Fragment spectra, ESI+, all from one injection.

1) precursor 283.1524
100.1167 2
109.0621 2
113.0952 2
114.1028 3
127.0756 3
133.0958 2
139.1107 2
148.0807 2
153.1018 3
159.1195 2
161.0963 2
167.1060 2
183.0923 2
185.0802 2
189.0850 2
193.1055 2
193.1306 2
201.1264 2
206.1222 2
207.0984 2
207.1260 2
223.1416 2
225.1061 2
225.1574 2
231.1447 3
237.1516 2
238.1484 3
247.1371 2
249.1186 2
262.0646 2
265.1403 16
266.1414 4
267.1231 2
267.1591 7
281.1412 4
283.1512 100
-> Tentative composition C15H23O5+. Observed at 2.5 min.

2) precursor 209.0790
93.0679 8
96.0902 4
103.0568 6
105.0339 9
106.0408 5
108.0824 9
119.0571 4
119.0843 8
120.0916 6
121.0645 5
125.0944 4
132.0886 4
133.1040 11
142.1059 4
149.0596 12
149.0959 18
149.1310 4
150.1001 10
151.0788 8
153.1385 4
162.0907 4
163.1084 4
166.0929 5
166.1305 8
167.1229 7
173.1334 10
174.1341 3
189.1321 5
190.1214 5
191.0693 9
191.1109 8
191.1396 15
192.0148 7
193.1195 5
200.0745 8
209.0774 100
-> Tentative composition C9H14NaO4+. A better scan would help confirm this. Observed at 2.5 min.

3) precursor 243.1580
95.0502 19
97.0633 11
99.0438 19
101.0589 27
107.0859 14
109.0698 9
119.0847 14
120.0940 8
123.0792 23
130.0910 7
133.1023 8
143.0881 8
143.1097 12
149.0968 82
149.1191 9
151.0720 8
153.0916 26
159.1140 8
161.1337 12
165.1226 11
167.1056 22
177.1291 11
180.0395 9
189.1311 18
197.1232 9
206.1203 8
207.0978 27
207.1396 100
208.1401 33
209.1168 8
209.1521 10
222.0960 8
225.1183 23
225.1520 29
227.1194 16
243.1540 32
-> Tentative composition C13H23O4+. This ion alone may not settle the call. Observed at 2.5 min.

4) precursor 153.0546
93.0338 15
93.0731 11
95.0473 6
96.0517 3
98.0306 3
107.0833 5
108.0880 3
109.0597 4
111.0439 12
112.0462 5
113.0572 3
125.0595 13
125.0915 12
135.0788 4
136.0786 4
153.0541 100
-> Ion C8H9O3+, likely [M+H]+ of C8H8O3; structure open. Observed at 2.5 min.

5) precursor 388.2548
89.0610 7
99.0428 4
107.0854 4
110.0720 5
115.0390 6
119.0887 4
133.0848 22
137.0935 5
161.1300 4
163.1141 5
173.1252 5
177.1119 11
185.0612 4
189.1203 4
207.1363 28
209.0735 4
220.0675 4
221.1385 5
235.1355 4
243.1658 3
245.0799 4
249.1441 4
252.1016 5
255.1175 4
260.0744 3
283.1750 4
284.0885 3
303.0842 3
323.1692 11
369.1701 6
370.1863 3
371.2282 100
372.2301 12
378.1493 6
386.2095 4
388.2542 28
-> [M+NH4]+ of C16H34O9, probably Octaethylene glycol, OCCOCCOCCOCCOCCOCCOCCOCCO. Likely class: Organooxygen compounds. A better scan would help confirm this. Confidence 0.84. Observed at 2.6 min.
Assigned peaks: 107.0854 = C8H11+ | 115.0390 = C5H7O3+ | 133.0848 = C6H13O3+ from *CCOCCOCCO | 177.1119 = C8H17O4+ from *CCOCCOCCOCCO | 207.1363 = C13H19O2+ | 283.1750 = C12H27O7+ from *OCCOCCOCCOCCOCCOCCO | 371.2282 = C16H35O9+ loss of NH3 | 388.2542 = C16H38NO9+ (precursor)
Structure candidates for C16H34O9 [M+NH4]+, most likely first: Octaethylene glycol, OCCOCCOCCOCCOCCOCCOCCOCCO (84%) | something else (16%)

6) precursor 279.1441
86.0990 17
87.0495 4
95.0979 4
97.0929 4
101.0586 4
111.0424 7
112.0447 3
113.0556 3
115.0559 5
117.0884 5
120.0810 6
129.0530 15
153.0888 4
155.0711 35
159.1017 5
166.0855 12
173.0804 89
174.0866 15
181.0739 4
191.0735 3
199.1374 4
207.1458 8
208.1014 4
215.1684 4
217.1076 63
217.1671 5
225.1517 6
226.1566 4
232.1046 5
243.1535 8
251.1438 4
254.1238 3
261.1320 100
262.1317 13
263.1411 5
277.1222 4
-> Tentative composition C12H23O7+. This ion alone may not settle the call. Confidence 0.89. Observed at 2.6 min.
Assigned peaks: 101.0586 = C5H9O2+ | 159.1017 = C8H15O3+ | 173.0804 = C8H13O4+ | 217.1076 = C10H17O5+ loss of C2H6O2 | 261.1320 = C12H21O6+ loss of H2O

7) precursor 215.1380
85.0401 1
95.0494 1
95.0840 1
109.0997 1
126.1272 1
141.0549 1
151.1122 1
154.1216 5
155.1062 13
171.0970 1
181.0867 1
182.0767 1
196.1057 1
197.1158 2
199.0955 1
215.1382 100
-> Ion C10H19N2O3+, likely [M+H]+ of C10H18N2O3; structure open. Confidence 0.77. Observed at 2.6 min.
Assigned peaks: 85.0401 = C3H5N2O+ | 95.0494 = C6H7O+ | 126.1272 = C8H16N+ loss of C2H3NO3 | 141.0549 = C7H9O3+ loss of C3H10N2 | 154.1216 = C9H16NO+ loss of CH3NO2 | 155.1062 = C9H15O2+ loss of CH4N2O | 215.1382 = C10H19N2O3+ (precursor)
Structure candidates for C10H18N2O3 [M+H]+, most likely first: Dethiobiotin, CC1NC(=O)NC1CCCCCC(=O)O (14%) | methyl 3-[(carbamoylamino)methyl]-4-methylhex-2-enoate, CCC(C)C(=CC(=O)OC)CNC(N)=O (4%) | 2-[4-[(carbamoylamino)methyl]cyclohexyl]acetic acid, NC(=O)NCC1CCC(CC(=O)O)CC1 (3%) | something else (79%)

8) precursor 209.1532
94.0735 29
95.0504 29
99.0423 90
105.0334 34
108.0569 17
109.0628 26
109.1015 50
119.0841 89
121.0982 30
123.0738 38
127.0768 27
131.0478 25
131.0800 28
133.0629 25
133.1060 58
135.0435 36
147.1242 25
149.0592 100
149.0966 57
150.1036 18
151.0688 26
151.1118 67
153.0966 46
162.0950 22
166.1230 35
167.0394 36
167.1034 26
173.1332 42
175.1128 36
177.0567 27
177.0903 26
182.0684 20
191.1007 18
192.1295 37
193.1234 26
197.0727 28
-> Neutral losses: 2 H2O to 173.1332. Low-mass fragments fit 166.1230 C10H16NO+, 149.0966 C10H13O+, 109.1015 C8H13+. Formula: undetermined. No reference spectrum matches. Observed at 2.6 min.

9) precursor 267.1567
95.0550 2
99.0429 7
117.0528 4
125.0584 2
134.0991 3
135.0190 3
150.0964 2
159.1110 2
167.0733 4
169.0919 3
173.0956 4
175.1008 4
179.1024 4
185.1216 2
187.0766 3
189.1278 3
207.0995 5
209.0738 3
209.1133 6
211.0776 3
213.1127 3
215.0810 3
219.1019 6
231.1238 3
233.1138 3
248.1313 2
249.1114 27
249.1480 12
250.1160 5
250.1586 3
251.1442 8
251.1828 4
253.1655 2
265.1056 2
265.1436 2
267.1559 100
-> Tentative composition C13H24NaO4+. Observed at 2.6 min.

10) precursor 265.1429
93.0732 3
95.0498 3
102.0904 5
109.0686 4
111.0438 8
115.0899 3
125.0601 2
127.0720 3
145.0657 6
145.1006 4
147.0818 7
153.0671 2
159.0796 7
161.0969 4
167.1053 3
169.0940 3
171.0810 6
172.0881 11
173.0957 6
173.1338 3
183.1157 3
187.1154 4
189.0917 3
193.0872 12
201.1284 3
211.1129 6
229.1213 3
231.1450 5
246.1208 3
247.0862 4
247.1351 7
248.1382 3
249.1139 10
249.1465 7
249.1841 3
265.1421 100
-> Ion C15H21O4+, likely [M+H]+ of C15H20O4; structure open. Observed at 2.6 min.

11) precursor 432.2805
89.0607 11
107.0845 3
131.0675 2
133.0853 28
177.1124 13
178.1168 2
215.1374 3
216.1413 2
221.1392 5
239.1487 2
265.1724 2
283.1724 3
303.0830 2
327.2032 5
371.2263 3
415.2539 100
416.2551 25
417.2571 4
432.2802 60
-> [M+NH4]+ of C18H38O10, probably Nonaethylene glycol, OCCOCCOCCOCCOCCOCCOCCOCCOCCO. Likely class: Organooxygen compounds. Confidence 0.84. Observed at 2.7 min.
Assigned peaks: 89.0607 = C4H9O2+ from *CCOCCO | 133.0853 = C6H13O3+ from *CCOCCOCCO | 177.1124 = C8H17O4+ from *CCOCCOCCOCCO | 221.1392 = C10H21O5+ from *CCOCCOCCOCCOCCO | 415.2539 = C18H39O10+ loss of NH3
Structure candidates for C18H38O10 [M+NH4]+, most likely first: Nonaethylene glycol, OCCOCCOCCOCCOCCOCCOCCOCCOCCO (84%) | something else (16%)

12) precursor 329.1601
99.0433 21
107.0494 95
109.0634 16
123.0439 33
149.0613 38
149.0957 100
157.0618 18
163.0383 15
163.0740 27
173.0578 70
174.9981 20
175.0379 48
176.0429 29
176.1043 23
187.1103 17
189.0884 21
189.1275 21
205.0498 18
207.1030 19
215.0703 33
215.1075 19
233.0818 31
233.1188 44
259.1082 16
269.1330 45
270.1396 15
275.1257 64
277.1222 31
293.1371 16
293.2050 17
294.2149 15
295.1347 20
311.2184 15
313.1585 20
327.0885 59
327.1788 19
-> Tentative composition C16H25O7+. A better scan would help confirm this. Observed at 2.7 min.

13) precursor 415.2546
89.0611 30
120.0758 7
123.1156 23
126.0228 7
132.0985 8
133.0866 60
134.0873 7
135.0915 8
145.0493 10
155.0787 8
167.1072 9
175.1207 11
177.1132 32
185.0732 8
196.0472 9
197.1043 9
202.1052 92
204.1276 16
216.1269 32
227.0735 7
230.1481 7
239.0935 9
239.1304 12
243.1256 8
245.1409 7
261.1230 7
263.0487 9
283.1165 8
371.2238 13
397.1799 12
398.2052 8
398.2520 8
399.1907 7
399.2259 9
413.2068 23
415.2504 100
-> Ion formula C18H39O10+; adduct and structure open. A better scan would help confirm this. Observed at 2.7 min.

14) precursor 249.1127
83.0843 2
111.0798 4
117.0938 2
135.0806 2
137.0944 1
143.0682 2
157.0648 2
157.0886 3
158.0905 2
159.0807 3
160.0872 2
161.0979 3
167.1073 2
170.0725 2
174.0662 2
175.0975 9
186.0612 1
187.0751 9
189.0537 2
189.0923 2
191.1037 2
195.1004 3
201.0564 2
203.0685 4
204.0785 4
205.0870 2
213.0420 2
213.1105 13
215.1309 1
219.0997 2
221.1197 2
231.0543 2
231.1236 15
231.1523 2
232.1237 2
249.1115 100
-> Tentative composition C14H17O4+. Observed at 2.7 min.

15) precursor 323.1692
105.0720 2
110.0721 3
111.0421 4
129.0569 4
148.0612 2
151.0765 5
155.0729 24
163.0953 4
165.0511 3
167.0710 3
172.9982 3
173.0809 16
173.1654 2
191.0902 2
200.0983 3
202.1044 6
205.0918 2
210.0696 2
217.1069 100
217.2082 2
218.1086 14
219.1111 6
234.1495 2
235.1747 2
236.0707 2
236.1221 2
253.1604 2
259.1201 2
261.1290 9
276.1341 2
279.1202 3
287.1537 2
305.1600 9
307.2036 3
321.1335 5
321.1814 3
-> Ion C14H27O8+, likely [M+H]+ of C14H26O8; structure open. Likely class: Fatty Acyls. Confidence 0.82. Observed at 2.7 min.
Assigned peaks: 173.0809 = C8H13O4+ | 217.1069 = C10H17O5+ | 305.1600 = C14H25O7+ loss of H2O
Structure candidates for C14H26O8 [M+H]+, most likely first: bis[2-(2-hydroxyethoxy)ethyl] hexanedioate, O=C(CCCCC(=O)OCCOCCO)OCCOCCO (31%) | O=C(O)CCCCC(=O)OCCOCCOCCOCCO (14%) | bis[2-(methoxymethoxy)ethyl] hexanedioate, COCOCCOC(=O)CCCCC(=O)OCCOCOC (13%) | CCCC(=O)OCC(O)C(O)C(O)C(O)COC(=O)CCC (4%) | bis(1,2-dimethoxyethyl) hexanedioate, COCC(OC)OC(=O)CCCCC(=O)OC(COC)OC (3%) | something else (35%)

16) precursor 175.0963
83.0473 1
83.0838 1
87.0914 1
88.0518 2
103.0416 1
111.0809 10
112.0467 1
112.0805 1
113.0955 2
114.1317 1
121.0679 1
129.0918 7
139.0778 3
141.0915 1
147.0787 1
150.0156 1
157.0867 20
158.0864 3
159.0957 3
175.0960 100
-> Ion C8H15O4+, likely [M+H]+ of C8H14O4; structure open. A better scan would help confirm this. Confidence 0.81. Observed at 2.7 min.
Assigned peaks: 111.0809 = C7H11O+ loss of CH2O2 + H2O | 113.0955 = C7H13O+ loss of CH2O3 | 129.0918 = C7H13O2+ loss of CH2O2 | 157.0867 = C8H13O3+ loss of H2O | 175.0960 = C8H15O4+ (precursor)
Structure candidates for C8H14O4 [M+H]+, most likely first: Suberic acid, O=C(O)CCCCCCC(=O)O (17%) | something else (83%)

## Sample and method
Study organism: Homo sapiens
Instrument: maXis
Preparation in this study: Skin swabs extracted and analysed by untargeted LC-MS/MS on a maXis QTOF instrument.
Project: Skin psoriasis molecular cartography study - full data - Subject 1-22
Tags: Skin, Psoriasis
Repository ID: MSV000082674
